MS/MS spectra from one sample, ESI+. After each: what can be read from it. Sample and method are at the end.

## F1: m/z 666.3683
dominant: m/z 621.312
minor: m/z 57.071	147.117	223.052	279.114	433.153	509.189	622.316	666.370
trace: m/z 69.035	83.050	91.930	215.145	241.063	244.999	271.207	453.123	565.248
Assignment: Mass differences fit C2H7N to 621.312. By mass alone: 57.071 C4H9+. No formula scored well. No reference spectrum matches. Eluted at 407 s.

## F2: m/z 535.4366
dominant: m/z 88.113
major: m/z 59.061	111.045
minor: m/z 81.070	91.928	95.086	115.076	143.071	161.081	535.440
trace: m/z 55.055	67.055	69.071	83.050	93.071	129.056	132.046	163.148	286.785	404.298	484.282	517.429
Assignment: By mass alone: 88.113 C5H14N+, 81.070 C6H9+, 59.061 C2H7N2+. Candidate ion formulas, none certain: C28H59N2O7+, score 0.24. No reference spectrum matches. Eluted at 409 s.

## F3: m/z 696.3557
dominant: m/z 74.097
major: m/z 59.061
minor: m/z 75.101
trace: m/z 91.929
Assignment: By mass alone: 74.097 C4H12N+, 59.061 C2H7N2+. No formula scored well. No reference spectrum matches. Eluted at 410 s.

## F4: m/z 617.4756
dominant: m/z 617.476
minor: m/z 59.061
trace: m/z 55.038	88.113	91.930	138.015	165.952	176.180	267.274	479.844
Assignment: Best ion formula, uncertain: C36H66NaO6+. A better scan would help confirm this. Eluted at 410 s.

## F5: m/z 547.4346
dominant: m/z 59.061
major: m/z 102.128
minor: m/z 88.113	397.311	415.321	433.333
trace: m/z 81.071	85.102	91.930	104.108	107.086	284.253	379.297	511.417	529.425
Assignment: By mass alone: 102.128 C6H16N+, 88.113 C5H14N+, 59.061 C2H7N2+. Candidate ion formulas, none certain: C29H59N2O7+, score 0.27. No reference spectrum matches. Eluted at 410 s.

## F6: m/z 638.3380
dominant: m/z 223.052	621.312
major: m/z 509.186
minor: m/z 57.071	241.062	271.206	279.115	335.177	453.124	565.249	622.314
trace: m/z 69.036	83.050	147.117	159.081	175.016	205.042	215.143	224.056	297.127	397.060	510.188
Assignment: Mass differences fit NH3 to 621.312. Tentatively CC(C)(C)c1ccc(OP2OCC3(CO2)COP(=O)(Oc2ccc(C(C)(C)C)cc2C(C)(C)C)OC3)c(C(C)(C)C)c1 (C33H50O7P2, [M+NH4]+). Eluted at 411 s.
Chance of each structure for C33H50O7P2 [M+NH4]+: CC(C)(C)c1ccc(OP2OCC3(CO2)COP(=O)(Oc2ccc(C(C)(C)C)cc2C(C)(C)C)OC3)c(C(C)(C)C)c1 55%; other 45%

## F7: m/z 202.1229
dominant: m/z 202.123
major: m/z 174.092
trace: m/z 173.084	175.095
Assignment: Mass differences fit C2H4 to 174.092. Tentatively 6-ethoxy-2,4-dimethylquinoline, CCOc1ccc2nc(C)cc(C)c2c1 (C13H15NO, [M+H]+). Likely class: Quinolines and derivatives. Eluted at 411 s.
Chance of each structure for C13H15NO [M+H]+: 6-ethoxy-2,4-dimethylquinoline, CCOc1ccc2nc(C)cc(C)c2c1 67%; other 33%

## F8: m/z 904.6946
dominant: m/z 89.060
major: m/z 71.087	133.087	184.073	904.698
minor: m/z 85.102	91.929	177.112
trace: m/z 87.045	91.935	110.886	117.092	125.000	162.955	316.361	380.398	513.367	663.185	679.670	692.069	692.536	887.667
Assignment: By mass alone: 89.060 C4H9O2+, 85.102 C6H13+, 71.087 C5H11+. Often a marker: 89.060 (polyethylene glycol unit); isomers are possible. No formula scored well. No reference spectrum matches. Eluted at 412 s.

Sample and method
Sample origin: Homo sapiens
Mass spectrometer: Q-Exactive
Preparation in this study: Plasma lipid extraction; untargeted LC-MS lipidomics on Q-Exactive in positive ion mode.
Material: plasma
Clinical group: normal control
Method: positive mode LC-MS, Q-Exactive
Project: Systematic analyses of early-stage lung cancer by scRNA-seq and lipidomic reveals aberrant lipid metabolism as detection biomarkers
